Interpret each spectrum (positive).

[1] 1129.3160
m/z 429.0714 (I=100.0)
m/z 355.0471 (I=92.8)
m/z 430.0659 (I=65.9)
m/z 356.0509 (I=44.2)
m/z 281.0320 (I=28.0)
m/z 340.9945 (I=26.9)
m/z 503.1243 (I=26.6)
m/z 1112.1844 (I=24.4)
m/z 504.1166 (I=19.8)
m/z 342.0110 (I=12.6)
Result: Likely siloxane background ion. A better scan would help confirm this. Eluted at 25.5 min.

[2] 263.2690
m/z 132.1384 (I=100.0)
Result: Best ion formula, uncertain: C14H35N2O2+. Eluted at 25.6 min.
Annotated peaks: 132.1384 C7H18NO+

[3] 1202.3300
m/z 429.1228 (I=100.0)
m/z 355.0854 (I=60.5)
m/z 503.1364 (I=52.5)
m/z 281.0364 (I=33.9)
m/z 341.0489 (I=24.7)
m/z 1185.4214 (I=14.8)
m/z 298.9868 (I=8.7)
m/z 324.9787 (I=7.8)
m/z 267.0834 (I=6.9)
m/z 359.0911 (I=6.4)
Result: Likely siloxane background ion. A better scan would help confirm this. Eluted at 25.9 min.

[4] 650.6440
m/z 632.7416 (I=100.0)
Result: Best ion formula, uncertain: C42H84NO3+. Some main peaks are unassigned, so the spectrum may be mixed. Eluted at 25.5 min.

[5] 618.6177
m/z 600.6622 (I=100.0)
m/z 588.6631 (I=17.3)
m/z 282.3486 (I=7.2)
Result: Likely inorganic or metal-containing ion. Eluted at 24.9 min.

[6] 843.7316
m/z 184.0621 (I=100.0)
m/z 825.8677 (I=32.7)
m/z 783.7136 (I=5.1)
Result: Best ion formula, uncertain: C49H100N2O6P+. A better scan would help confirm this. Eluted at 25.2 min.

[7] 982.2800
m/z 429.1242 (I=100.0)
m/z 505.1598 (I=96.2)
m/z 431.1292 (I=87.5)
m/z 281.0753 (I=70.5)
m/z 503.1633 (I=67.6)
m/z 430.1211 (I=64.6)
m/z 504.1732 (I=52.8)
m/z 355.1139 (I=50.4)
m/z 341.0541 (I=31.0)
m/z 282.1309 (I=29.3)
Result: Best ion formula, uncertain: C43H52NO25+. A better scan would help confirm this. Eluted at 24.7 min.
Annotated peaks: 341.0541 C17H11NO7+• | 429.1242 C15H25O14+ | 431.1292 C29H19O4+ | 503.1633 C36H23O3+ | 505.1598 C39H21O+

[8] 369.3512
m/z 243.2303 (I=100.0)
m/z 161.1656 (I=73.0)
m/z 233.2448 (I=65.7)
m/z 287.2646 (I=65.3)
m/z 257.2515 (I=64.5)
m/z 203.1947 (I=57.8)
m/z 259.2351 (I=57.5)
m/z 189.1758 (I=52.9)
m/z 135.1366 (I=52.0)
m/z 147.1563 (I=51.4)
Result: Composition C27H45+; not identified further. A better scan would help confirm this. Some main peaks are unassigned, so the spectrum may be mixed. Eluted at 25.5 min.

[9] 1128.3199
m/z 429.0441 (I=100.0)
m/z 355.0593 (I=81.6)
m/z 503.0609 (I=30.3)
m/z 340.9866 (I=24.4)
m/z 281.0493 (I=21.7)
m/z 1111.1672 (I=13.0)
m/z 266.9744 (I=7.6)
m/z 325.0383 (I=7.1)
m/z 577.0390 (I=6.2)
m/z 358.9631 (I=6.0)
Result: Likely siloxane background ion. A better scan would help confirm this. Eluted at 25.5 min.

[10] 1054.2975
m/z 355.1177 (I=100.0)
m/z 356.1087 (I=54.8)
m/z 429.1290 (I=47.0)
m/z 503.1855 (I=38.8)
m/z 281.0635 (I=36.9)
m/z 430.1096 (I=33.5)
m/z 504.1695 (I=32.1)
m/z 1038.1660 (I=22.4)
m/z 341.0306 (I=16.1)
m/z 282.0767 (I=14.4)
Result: Likely siloxane background ion. A better scan would help confirm this. Eluted at 25.1 min.

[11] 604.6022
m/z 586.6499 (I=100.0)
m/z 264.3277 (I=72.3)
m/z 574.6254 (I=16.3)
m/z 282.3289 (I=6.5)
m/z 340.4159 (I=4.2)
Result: Composition C40H78NO2+; not identified further. A better scan would help confirm this. Some main peaks are unassigned, so the spectrum may be mixed. Eluted at 24.5 min.

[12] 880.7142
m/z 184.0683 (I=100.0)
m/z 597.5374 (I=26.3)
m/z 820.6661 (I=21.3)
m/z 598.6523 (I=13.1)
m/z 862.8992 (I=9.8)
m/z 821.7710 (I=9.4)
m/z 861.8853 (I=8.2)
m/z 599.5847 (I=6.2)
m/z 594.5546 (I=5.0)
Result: Best ion formula, uncertain: C52H99NO7P+. Eluted at 24.9 min.

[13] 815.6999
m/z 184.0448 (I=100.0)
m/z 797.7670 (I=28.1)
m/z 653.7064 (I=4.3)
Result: Best ion formula, uncertain: C47H96N2O6P+. Eluted at 24.8 min.

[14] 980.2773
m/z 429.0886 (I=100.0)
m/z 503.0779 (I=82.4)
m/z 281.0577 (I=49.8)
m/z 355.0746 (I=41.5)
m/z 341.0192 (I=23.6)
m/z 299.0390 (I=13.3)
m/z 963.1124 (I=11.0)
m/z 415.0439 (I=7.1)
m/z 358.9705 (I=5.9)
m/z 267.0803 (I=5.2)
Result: Likely siloxane background ion. A better scan would help confirm this. Eluted at 24.7 min.

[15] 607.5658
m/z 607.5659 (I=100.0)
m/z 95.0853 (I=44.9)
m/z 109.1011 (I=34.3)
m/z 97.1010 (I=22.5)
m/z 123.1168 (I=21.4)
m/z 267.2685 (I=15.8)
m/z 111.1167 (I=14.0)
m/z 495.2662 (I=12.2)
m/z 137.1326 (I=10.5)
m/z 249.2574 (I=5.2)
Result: Composition C39H75O4+; not identified further. Eluted at 25.2 min.
Annotated peaks: 95.0853 C7H11+ | 97.1010 C7H13+ | 109.1011 C8H13+ | 111.1167 C8H15+ | 123.1168 C9H15+ | 137.1326 C10H17+ | 249.2574 C18H33+ | 267.2685 C18H35O+ | 607.5659 C39H75O4+ precursor

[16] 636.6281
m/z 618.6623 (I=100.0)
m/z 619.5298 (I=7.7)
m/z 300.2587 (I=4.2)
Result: Best ion formula, uncertain: C41H82NO3+. Some main peaks are unassigned, so the spectrum may be mixed. Eluted at 24.9 min.

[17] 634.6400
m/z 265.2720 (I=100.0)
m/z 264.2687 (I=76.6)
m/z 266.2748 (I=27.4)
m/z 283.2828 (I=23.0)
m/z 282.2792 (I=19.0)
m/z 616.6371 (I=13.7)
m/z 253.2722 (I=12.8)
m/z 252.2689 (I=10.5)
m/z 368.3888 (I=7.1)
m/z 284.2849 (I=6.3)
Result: Composition C42H82NO2+; not identified further. What was isolated is the M+2 isotope of that ion. Eluted at 25.4 min.

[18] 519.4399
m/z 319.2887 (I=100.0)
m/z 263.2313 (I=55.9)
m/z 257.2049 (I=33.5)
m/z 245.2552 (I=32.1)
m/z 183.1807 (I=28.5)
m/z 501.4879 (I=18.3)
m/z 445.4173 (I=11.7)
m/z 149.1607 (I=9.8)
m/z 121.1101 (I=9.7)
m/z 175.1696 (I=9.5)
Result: Best ion formula, uncertain: C33H59O4+. A better scan would help confirm this. Eluted at 25.4 min.

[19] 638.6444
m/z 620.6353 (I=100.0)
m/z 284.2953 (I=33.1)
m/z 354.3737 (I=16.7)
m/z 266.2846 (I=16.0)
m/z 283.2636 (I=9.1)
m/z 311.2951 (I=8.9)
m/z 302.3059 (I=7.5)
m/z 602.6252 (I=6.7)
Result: Likely the lipid Cer 41:0;O2 (C41H83NO3, [M+H]+). Eluted at 25.2 min.
Annotated peaks: 266.2846 C18H36N+ | 283.2636 C18H35O2+ | 284.2953 C18H38NO+ | 302.3059 C18H40NO2+ | 311.2951 C20H39O2+ | 354.3737 C23H48NO+ | 602.6252 C41H80NO+ (loss of 2 H2O) | 620.6353 C41H82NO2+ (loss of H2O)

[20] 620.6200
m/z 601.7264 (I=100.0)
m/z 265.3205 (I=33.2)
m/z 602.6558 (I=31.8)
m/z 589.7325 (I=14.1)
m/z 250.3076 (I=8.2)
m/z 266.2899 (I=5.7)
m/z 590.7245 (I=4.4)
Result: Likely inorganic or metal-containing ion. Eluted at 25.0 min.

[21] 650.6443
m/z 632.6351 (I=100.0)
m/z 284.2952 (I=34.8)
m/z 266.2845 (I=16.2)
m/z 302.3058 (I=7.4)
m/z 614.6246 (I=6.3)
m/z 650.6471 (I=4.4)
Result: Tentatively the lipid Cer 42:1;O2 (C42H83NO3, [M+H]+). Eluted at 24.7 min.
Annotated peaks: 266.2845 C18H36N+ | 284.2952 C18H38NO+ | 302.3058 C18H40NO2+ | 614.6246 C42H80NO+ (loss of 2 H2O) | 632.6351 C42H82NO2+ (loss of H2O) | 650.6471 C42H84NO3+ precursor

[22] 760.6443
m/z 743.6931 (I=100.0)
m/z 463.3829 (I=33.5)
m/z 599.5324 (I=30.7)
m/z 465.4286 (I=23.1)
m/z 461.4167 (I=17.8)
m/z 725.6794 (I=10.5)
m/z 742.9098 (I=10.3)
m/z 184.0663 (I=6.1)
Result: Composition C47H86NO6+; not identified further. A better scan would help confirm this. Some main peaks are unassigned, so the spectrum may be mixed. Eluted at 25.0 min.

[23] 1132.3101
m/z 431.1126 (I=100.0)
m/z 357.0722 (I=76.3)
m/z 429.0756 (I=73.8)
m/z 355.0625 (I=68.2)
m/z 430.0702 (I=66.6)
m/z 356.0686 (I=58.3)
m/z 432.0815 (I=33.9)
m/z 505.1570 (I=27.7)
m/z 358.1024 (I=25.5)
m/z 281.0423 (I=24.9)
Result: Likely siloxane background ion. A better scan would help confirm this. Eluted at 25.6 min.

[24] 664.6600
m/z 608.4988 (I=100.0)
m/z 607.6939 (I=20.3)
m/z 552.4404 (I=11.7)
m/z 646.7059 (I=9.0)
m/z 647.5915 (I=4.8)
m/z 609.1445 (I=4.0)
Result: Best ion formula, uncertain: C43H86NO3+. A better scan would help confirm this. Some main peaks are unassigned, so the spectrum may be mixed. Eluted at 25.6 min.

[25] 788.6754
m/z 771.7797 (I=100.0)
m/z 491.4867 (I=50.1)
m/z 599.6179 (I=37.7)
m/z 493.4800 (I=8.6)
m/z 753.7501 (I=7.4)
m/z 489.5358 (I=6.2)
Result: Best ion formula, uncertain: C49H90NO6+. A better scan would help confirm this. Some main peaks are unassigned, so the spectrum may be mixed. Eluted at 25.6 min.

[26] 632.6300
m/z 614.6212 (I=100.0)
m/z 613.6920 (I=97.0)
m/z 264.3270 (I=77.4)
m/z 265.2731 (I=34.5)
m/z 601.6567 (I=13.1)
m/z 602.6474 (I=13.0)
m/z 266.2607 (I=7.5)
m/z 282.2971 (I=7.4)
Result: Composition C42H82NO2+; not identified further. A better scan would help confirm this. Some main peaks are unassigned, so the spectrum may be mixed. Eluted at 24.5 min.

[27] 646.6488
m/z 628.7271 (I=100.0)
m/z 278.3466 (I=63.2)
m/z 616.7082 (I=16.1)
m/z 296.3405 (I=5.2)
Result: Composition C43H84NO2+; not identified further. A better scan would help confirm this. Some main peaks are unassigned, so the spectrum may be mixed. Eluted at 25.6 min.

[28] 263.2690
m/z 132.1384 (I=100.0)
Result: Best ion formula, uncertain: C14H35N2O2+. Eluted at 25.1 min.
Annotated peaks: 132.1384 C7H18NO+

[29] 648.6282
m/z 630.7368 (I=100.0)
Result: Best ion formula, uncertain: C42H82NO3+. Some main peaks are unassigned, so the spectrum may be mixed. Eluted at 24.5 min.

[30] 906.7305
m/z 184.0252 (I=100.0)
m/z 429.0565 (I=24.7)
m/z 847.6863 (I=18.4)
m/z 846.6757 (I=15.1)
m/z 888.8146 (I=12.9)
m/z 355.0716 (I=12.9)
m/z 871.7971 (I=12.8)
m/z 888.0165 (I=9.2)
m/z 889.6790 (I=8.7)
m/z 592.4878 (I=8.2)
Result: Best ion formula, uncertain: C54H101NO7P+. A better scan would help confirm this. Eluted at 24.6 min.

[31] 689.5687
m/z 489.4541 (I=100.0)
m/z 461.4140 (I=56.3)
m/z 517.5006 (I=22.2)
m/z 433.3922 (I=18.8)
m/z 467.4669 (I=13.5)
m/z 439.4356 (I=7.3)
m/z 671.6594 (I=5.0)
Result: Composition C41H78NaO6+; not identified further. A better scan would help confirm this. Eluted at 25.3 min.

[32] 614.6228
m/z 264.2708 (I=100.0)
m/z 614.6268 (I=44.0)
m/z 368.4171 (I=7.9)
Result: Best ion formula, uncertain: C42H80NO+. Another ion of the same compound would help confirm this. Eluted at 25.4 min.

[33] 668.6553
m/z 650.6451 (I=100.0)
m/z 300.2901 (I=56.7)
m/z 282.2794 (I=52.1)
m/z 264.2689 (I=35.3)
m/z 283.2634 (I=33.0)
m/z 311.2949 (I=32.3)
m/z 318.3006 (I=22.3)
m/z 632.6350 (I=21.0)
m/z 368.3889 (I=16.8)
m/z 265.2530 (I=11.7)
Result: Likely the lipid Cer 42:0;O3 (C42H85NO4, [M+H]+). Eluted at 24.9 min.
Annotated peaks: 264.2689 C18H34N+ | 265.2530 C18H33O+ | 282.2794 C18H36NO+ | 283.2634 C18H35O2+ | 300.2901 C18H38NO2+ | 311.2949 C20H39O2+ | 318.3006 C18H40NO3+ | 368.3889 C24H50NO+ | 632.6350 C42H82NO2+ (loss of 2 H2O) | 650.6451 C42H84NO3+ (loss of H2O)

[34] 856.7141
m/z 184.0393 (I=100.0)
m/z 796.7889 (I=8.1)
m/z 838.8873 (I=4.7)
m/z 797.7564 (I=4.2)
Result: Ion C50H99NO7P+, likely [M+H]+ of C50H98NO7P; structure open. A better scan would help confirm this. Eluted at 24.8 min.
Annotated peaks: 184.0393 C11H6NO2+

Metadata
Instrument: LTQ Velos ETD
Run type: pooled QC
Method: LC-MS/MS lipidomics, positive mode
Title: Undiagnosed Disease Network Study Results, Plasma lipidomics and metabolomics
